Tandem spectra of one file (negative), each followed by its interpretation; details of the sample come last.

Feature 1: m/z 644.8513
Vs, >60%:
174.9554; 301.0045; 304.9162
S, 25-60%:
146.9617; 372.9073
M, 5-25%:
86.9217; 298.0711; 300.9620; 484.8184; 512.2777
Likely inorganic or metal-containing ion. Eluted at 11.6 min. Collision energy 40.

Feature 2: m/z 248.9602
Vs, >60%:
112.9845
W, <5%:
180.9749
Probably not a sample metabolite as such: salt cluster ion, C4O4F6Na-. Eluted at 11.6 min. Collision energy 40.

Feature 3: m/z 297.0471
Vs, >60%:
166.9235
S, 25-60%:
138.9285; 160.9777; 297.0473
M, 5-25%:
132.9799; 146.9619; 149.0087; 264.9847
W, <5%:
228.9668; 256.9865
Likely inorganic or metal-containing ion. The spectrum may be mixed. Eluted at 11.5 min. Collision energy 40.

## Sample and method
Organism or sample type: Triticum aestivum
Acquired on: Thermo Q Exactive HF-X Orbitrap
Study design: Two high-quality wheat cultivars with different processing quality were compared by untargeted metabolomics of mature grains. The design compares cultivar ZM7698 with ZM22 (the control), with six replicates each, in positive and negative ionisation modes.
Extract: 80% methanol
Method: negative polarity, C18
Strain: Zhengmai 7698
Material: grain
Sample metadata: sample source: wheat grains
Project: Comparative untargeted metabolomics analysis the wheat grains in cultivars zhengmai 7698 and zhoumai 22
